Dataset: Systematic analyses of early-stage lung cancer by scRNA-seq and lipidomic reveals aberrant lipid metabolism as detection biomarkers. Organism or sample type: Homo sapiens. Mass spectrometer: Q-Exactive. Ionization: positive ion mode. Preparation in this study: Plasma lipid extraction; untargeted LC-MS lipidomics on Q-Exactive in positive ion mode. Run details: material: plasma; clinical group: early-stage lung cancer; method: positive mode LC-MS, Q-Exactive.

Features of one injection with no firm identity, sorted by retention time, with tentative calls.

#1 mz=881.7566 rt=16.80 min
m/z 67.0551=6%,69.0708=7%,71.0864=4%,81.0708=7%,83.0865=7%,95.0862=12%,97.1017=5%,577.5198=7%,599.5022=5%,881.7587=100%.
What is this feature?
C55H102NaO6+; most likely C55H102O6 as [M+Na]+. No structure assigned. Class: Glycerolipids.
Assigned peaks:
- m/z 67.0551 C5H7+
- m/z 69.0708 C5H9+
- m/z 71.0864 C5H11+
- m/z 81.0708 C6H9+
- m/z 83.0865 C6H11+
- m/z 95.0862 C7H11+
- m/z 97.1017 C7H13+
- m/z 599.5022 C37H68NaO4+
- m/z 881.7587 C55H102NaO6+ precursor

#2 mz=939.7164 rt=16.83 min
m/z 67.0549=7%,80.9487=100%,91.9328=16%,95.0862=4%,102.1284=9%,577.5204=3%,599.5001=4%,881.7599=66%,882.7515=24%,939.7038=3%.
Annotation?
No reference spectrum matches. Formula: undetermined. Fragments with one fitting formula: 102.1284 C6H16N+, 67.0549 C5H7+.

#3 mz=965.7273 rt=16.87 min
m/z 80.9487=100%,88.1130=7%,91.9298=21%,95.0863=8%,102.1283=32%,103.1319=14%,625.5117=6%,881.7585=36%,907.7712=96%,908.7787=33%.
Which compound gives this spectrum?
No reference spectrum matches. Formula: undetermined. Fragments with one fitting formula: 102.1283 C6H16N+, 95.0863 C7H11+, 88.1130 C5H14N+.

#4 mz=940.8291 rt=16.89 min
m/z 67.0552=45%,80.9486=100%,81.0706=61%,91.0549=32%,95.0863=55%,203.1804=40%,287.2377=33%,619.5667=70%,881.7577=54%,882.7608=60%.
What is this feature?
Best ion formula, uncertain: C60H110NO6+.
Assigned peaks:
- m/z 67.0552 C5H7+
- m/z 81.0706 C6H9+
- m/z 91.0549 C7H7+
- m/z 95.0863 C7H11+
- m/z 203.1804 C15H23+
- m/z 287.2377 C20H31O+
- m/z 619.5667 C40H75O4+
- m/z 882.7608 C56H100NO6+

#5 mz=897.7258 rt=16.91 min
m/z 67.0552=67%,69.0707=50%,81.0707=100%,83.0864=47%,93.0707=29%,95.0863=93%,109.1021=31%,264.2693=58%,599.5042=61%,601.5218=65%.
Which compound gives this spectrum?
Best ion formula, uncertain: C55H102KO6+.
Assigned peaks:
- m/z 67.0552 C5H7+
- m/z 69.0707 C5H9+
- m/z 81.0707 C6H9+
- m/z 83.0864 C6H11+
- m/z 93.0707 C7H9+
- m/z 95.0863 C7H11+
- m/z 109.1021 C8H13+
- m/z 599.5042 C39H67O4+
- m/z 601.5218 C39H69O4+

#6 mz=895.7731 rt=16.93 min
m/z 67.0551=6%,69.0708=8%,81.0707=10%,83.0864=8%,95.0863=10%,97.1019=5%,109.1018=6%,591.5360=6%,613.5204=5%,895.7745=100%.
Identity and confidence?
Best ion formula, uncertain: C56H104NaO6+.
Assigned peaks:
- m/z 67.0551 C5H7+
- m/z 69.0708 C5H9+
- m/z 81.0707 C6H9+
- m/z 83.0864 C6H11+
- m/z 95.0863 C7H11+
- m/z 97.1019 C7H13+
- m/z 109.1018 C8H13+
- m/z 895.7745 C56H104NaO6+ precursor

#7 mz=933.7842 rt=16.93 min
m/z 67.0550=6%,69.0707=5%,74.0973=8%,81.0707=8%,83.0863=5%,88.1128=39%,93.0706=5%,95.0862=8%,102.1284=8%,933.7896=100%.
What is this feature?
Best ion formula, uncertain: C59H106NaO6+.

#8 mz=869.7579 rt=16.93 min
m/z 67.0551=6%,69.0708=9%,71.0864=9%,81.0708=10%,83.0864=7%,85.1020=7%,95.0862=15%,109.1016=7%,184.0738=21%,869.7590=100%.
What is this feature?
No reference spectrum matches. Formula: undetermined. Fragments with one fitting formula: 109.1016 C8H13+, 95.0862 C7H11+, 85.1020 C6H13+, 83.0864 C6H11+, 81.0708 C6H9+, 71.0864 C5H11+, 69.0708 C5H9+, 67.0551 C5H7+.

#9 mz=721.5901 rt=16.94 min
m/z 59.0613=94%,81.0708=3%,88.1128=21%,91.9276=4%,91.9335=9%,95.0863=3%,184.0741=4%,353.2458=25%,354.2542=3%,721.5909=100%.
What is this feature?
Best ion formula, uncertain: C49H78NaO2+.

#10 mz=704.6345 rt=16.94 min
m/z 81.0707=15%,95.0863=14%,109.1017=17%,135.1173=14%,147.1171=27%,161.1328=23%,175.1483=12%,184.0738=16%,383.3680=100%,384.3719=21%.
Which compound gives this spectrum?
C48H82NO2+; most likely C48H78O2 as [M+NH4]+. No structure assigned. Class: Steroids and steroid derivatives.
Ranked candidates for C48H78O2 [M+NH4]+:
- CCCCCC=CCC=CCC=CCCCCCCC(=O)OC1CCC2(C)C(=CCC3C2CCC2(C)C(C(C)C=CC(C)C(C)C)CCC32)C1 (11%)
- CCC=CCC=CCC=CCC=CCCCCCC(=O)OC1CCC2(C)C(=CCC3C2CCC2(C)C(C(C)CCC(CC)C(C)C)CCC32)C1 (4%)
- not listed (85%)
Assigned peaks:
- m/z 81.0707 C6H9+
- m/z 95.0863 C7H11+
- m/z 109.1017 C8H13+
- m/z 135.1173 C10H15+
- m/z 147.1171 C11H15+
- m/z 161.1328 C12H17+
- m/z 175.1483 C13H19+
- m/z 383.3680 C28H47+

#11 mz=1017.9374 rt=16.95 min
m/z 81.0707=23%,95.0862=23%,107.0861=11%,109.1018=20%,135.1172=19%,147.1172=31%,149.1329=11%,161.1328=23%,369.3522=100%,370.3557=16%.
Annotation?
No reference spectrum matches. Formula: undetermined. Fragments with one fitting formula: 161.1328 C12H17+, 149.1329 C11H17+, 147.1172 C11H15+, 135.1172 C10H15+, 109.1018 C8H13+, 107.0861 C8H11+, 95.0862 C7H11+, 81.0707 C6H9+.

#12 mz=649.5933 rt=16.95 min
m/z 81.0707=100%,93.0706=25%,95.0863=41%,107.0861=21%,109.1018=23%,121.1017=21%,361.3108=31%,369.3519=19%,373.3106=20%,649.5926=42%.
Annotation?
Tentatively the lipid CE 18:2 (C45H76O2, [M+H]+).
Assigned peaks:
- m/z 81.0707 C6H9+
- m/z 93.0706 C7H9+
- m/z 95.0863 C7H11+
- m/z 107.0861 C8H11+
- m/z 109.1018 C8H13+
- m/z 121.1017 C9H13+
- m/z 361.3108 C24H41O2+
- m/z 369.3519 C27H45+
- m/z 373.3106 C25H41O2+
- m/z 649.5926 C45H77O2+ precursor

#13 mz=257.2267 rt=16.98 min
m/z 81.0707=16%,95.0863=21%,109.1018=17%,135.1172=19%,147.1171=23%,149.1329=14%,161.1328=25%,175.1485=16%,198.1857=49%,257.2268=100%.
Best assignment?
The ion is C19H29+.
Ranked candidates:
- Androstane-3,17-diol, CC12CCC3C(CCC4CC(O)CCC43C)C1CCC2O as [M+H-2H2O]+ (17%)
- CC12CCCC1C1CC=C3CC(O)CCC3(C)C1CC2 as [M+H-H2O]+ (9%)
- CC12CCCC=C1CCC1C2CCC2(C)C(O)CCC12 as [M+H-H2O]+ (9%)
- not listed (65%)
Assigned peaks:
- m/z 81.0707 C6H9+
- m/z 95.0863 C7H11+
- m/z 109.1018 C8H13+
- m/z 135.1172 C10H15+
- m/z 147.1171 C11H15+
- m/z 149.1329 C11H17+
- m/z 161.1328 C12H17+
- m/z 175.1485 C13H19+
- m/z 257.2268 C19H29+ precursor

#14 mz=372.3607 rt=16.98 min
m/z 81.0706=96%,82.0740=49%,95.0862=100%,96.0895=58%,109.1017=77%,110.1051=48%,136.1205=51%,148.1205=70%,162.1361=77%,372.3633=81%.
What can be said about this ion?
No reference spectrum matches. Formula: undetermined. Fragments with one fitting formula: 109.1017 C8H13+, 95.0862 C7H11+, 81.0706 C6H9+.

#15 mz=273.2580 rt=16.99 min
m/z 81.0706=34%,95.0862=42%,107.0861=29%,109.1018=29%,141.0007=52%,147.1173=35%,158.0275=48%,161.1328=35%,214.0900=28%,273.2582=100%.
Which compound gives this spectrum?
The ion is C20H33+.
Assigned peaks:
- m/z 81.0706 C6H9+
- m/z 95.0862 C7H11+
- m/z 107.0861 C8H11+
- m/z 109.1018 C8H13+
- m/z 147.1173 C11H15+
- m/z 161.1328 C12H17+
- m/z 273.2582 C20H33+ precursor

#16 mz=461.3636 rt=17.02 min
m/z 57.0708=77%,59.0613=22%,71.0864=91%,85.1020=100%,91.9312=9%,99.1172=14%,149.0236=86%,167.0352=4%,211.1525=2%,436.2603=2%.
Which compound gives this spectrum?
[M+H]+ of C29H48O4; a weak lead is CC(C)CCCCCCCCOC(=O)c1ccccc1C(=O)OCCCCCCCC(C)C or something close to it. Class: Benzene and substituted derivatives.
Ranked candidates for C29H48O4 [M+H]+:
- CC(C)CCCCCCCCOC(=O)c1ccccc1C(=O)OCCCCCCCC(C)C (8%)
- 1-O-decyl 2-O-undecyl benzene-1,2-dicarboxylate, CCCCCCCCCCCOC(=O)c1ccccc1C(=O)OCCCCCCCCCC (8%)
- CC(C)CCCCCCCCCCOC(=O)c1ccccc1C(=O)OCCCCCC(C)C (5%)
- 1-O-decyl 2-O-(9-methyldecyl) benzene-1,2-dicarboxylate, CCCCCCCCCCOC(=O)c1ccccc1C(=O)OCCCCCCCCC(C)C (4%)
- 2-O-(8-methylnonyl) 1-O-undecyl benzene-1,2-dicarboxylate, CCCCCCCCCCCOC(=O)c1ccccc1C(=O)OCCCCCCCC(C)C (3%)
- not listed (72%)
Assigned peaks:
- m/z 57.0708 C4H9+
- m/z 71.0864 C5H11+
- m/z 85.1020 C6H13+
- m/z 99.1172 C7H15+
- m/z 149.0236 C8H5O3+

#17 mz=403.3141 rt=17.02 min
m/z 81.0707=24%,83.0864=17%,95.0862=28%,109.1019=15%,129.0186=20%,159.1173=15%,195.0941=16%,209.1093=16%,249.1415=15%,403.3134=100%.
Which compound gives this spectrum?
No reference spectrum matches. Formula: undetermined. Fragments with one fitting formula: 159.1173 C12H15+, 109.1019 C8H13+, 95.0862 C7H11+, 83.0864 C6H11+, 81.0707 C6H9+.

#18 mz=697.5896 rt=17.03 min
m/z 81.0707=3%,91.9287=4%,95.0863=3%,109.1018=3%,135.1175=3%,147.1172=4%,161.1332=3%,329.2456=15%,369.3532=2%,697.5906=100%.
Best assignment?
Tentatively the lipid CE 20:3 (C47H78O2, [M+Na]+).
Assigned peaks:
- m/z 81.0707 C6H9+
- m/z 95.0863 C7H11+
- m/z 109.1018 C8H13+
- m/z 135.1175 C10H15+
- m/z 147.1172 C11H15+
- m/z 161.1332 C12H17+
- m/z 329.2456 C20H34NaO2+
- m/z 697.5906 C47H78NaO2+ precursor

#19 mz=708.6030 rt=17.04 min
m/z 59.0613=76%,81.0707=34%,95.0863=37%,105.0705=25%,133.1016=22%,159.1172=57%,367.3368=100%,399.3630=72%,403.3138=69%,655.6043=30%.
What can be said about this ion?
Best ion formula, uncertain: C44H83ClNO3+.
Assigned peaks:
- m/z 81.0707 C6H9+
- m/z 95.0863 C7H11+
- m/z 105.0705 C8H9+
- m/z 133.1016 C10H13+
- m/z 159.1172 C12H15+
- m/z 367.3368 C27H43+

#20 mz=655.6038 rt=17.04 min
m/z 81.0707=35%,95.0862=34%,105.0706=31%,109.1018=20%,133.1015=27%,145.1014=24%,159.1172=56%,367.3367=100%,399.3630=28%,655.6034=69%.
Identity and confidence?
C44H79O3+; most likely C44H78O3 as [M+H]+. No structure assigned. Class: Steroids and steroid derivatives.
Assigned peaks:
- m/z 81.0707 C6H9+
- m/z 95.0862 C7H11+
- m/z 105.0706 C8H9+
- m/z 109.1018 C8H13+
- m/z 133.1015 C10H13+
- m/z 145.1014 C11H13+
- m/z 159.1172 C12H15+
- m/z 367.3367 C27H43+
- m/z 399.3630 C28H47O+
- m/z 655.6034 C44H79O3+ precursor

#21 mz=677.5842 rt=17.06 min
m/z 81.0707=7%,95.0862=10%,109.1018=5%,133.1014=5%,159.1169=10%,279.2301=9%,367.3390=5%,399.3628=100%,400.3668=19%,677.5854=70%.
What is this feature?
Best ion formula, uncertain: C44H78NaO3+.
Assigned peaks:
- m/z 81.0707 C6H9+
- m/z 95.0862 C7H11+
- m/z 109.1018 C8H13+
- m/z 133.1014 C10H13+
- m/z 159.1169 C12H15+
- m/z 279.2301 C16H32NaO2+
- m/z 367.3390 C27H43+
- m/z 677.5854 C44H78NaO3+ precursor

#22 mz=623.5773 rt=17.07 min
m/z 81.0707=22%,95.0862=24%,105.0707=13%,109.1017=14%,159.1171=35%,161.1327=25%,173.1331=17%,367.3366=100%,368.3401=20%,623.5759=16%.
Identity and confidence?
Best ion formula, uncertain: C43H75O2+. Class: Steroids and steroid derivatives.
Ranked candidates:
- CCCCCCCCCCCCCCCC(=O)OC1CCC2(C)C(=CC=C3C2CCC2(C)C3CCC2C(C)CCCC(C)C)C1 as [M+H]+ (17%)
- CCCCCCCCCCCCCCCC(=O)OC1CCC2(C)C3CCC4(C)C(C(C)CCCC(C)C)CCC4C3CC3OC32C1 as [M+H-H2O]+ (4%)
- not listed (79%)
Assigned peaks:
- m/z 81.0707 C6H9+
- m/z 95.0862 C7H11+
- m/z 105.0707 C8H9+
- m/z 109.1017 C8H13+
- m/z 159.1171 C12H15+
- m/z 161.1327 C12H17+
- m/z 173.1331 C13H17+
- m/z 367.3366 C27H43+
- m/z 623.5759 C43H75O2+ precursor

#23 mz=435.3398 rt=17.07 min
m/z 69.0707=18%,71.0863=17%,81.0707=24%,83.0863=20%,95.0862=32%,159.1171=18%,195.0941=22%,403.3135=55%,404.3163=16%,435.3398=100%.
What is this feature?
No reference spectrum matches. Formula: undetermined. Losses from the precursor: CH4O to 403.3135. Fragments with one fitting formula: 159.1171 C12H15+, 95.0862 C7H11+, 83.0863 C6H11+, 81.0707 C6H9+, 71.0863 C5H11+, 69.0707 C5H9+.

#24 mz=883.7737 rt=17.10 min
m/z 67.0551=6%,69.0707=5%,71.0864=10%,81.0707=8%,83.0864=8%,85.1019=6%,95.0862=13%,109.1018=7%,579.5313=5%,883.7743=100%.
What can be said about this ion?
C55H104NaO6+; most likely C55H104O6 as [M+Na]+. No structure assigned. Class: Glycerolipids.
Assigned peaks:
- m/z 67.0551 C5H7+
- m/z 69.0707 C5H9+
- m/z 71.0864 C5H11+
- m/z 81.0707 C6H9+
- m/z 83.0864 C6H11+
- m/z 85.1019 C6H13+
- m/z 95.0862 C7H11+
- m/z 109.1018 C8H13+
- m/z 883.7743 C55H104NaO6+ precursor

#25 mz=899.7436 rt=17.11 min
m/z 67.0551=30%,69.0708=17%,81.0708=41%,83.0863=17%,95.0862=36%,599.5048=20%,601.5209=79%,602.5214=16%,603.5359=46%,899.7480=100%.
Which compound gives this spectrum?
Best ion formula, uncertain: C55H104KO6+.
Assigned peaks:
- m/z 67.0551 C5H7+
- m/z 69.0708 C5H9+
- m/z 81.0708 C6H9+
- m/z 83.0863 C6H11+
- m/z 95.0862 C7H11+
- m/z 601.5209 C39H69O4+
- m/z 603.5359 C39H71O4+
- m/z 899.7480 C55H104KO6+ precursor

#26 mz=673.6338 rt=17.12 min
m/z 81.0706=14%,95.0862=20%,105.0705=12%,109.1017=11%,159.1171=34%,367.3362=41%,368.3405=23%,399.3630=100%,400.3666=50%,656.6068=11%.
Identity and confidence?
C44H82NO3+; most likely C44H78O3 as [M+NH4]+. No structure assigned. The selected precursor is its M+1 isotope peak.

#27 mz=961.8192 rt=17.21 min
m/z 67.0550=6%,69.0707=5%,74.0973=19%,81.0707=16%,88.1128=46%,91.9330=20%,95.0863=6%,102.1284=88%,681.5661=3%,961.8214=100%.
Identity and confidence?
The ion is C61H110NaO6+. Another ion of the same compound would help confirm this. Much of the strong signal is not assigned to this ion.

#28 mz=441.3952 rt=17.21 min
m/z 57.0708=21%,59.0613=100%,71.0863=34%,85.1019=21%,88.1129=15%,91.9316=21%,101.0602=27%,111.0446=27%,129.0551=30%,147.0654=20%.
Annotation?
C27H53O4+; most likely C27H52O4 as [M+H]+. No structure assigned. Class: Fatty Acyls.
Ranked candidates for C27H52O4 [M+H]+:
- CCCCCCCCCCCCCOC(=O)CCCCC(=O)OCCCCCCCC (in silico) (14%)
- not listed (86%)
Assigned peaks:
- m/z 57.0708 C4H9+
- m/z 71.0863 C5H11+
- m/z 85.1019 C6H13+
- m/z 101.0602 C5H9O2+
- m/z 111.0446 C6H7O2+
- m/z 129.0551 C6H9O3+
- m/z 147.0654 C6H11O4+

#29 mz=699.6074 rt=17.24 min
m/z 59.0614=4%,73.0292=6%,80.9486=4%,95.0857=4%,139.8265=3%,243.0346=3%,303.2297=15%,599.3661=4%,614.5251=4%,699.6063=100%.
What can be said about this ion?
The ion is C47H80NaO2+. A better scan would help confirm this.

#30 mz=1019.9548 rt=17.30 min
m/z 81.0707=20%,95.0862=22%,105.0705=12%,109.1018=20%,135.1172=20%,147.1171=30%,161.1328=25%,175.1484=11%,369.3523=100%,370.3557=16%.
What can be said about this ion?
[M+H]+ of C72H122O2; a weak lead is CC(C)CCCC(C)C1CCC2C3CC=C4CC(CCCCCCCCC=CCCCCCCCC(=O)OC5CCC6(C)C(=CCC7C6CCC6(C)C(C(C)CCCC(C)C)CCC76)C5)CCC4(C)C3CCC12C or something close to it. A better scan would help confirm this.
Ranked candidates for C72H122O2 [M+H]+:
- CC(C)CCCC(C)C1CCC2C3CC=C4CC(CCCCCCCCC=CCCCCCCCC(=O)OC5CCC6(C)C(=CCC7C6CCC6(C)C(C(C)CCCC(C)C)CCC76)C5)CCC4(C)C3CCC12C (59%)
- not listed (41%)
Assigned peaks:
- m/z 81.0707 C6H9+
- m/z 95.0862 C7H11+
- m/z 105.0705 C8H9+
- m/z 109.1018 C8H13+
- m/z 135.1172 C10H15+
- m/z 147.1171 C11H15+
- m/z 161.1328 C12H17+
- m/z 175.1484 C13H19+
- m/z 369.3523 C27H45+

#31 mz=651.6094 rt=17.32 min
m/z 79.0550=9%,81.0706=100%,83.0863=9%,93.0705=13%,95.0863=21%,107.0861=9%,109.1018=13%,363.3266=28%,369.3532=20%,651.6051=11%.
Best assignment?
Tentatively the lipid CE 18:1 (C45H78O2, [M+H]+).
Assigned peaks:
- m/z 79.0550 C6H7+
- m/z 81.0706 C6H9+
- m/z 83.0863 C6H11+
- m/z 93.0705 C7H9+
- m/z 95.0863 C7H11+
- m/z 107.0861 C8H11+
- m/z 109.1018 C8H13+
- m/z 363.3266 C24H43O2+
- m/z 369.3532 C27H45+
- m/z 651.6051 C45H79O2+ precursor

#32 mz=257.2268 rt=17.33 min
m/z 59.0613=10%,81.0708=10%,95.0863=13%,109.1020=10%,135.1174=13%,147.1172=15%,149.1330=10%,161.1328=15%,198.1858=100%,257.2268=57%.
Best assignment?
The ion is C19H29+.

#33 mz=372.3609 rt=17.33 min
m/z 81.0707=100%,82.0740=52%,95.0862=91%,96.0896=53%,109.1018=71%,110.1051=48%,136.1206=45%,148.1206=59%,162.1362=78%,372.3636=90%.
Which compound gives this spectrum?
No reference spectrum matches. Formula: undetermined. Fragments with one fitting formula: 109.1018 C8H13+, 95.0862 C7H11+, 81.0707 C6H9+.

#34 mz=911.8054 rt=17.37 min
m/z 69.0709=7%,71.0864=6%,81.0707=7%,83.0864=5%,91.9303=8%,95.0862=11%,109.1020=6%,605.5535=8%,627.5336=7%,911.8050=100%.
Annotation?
C57H108NaO6+; most likely C57H108O6 as [M+Na]+. No structure assigned. Class: Glycerolipids.
Assigned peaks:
- m/z 69.0709 C5H9+
- m/z 71.0864 C5H11+
- m/z 81.0707 C6H9+
- m/z 83.0864 C6H11+
- m/z 95.0862 C7H11+
- m/z 109.1020 C8H13+
- m/z 627.5336 C39H72NaO4+
- m/z 911.8050 C57H108NaO6+ precursor
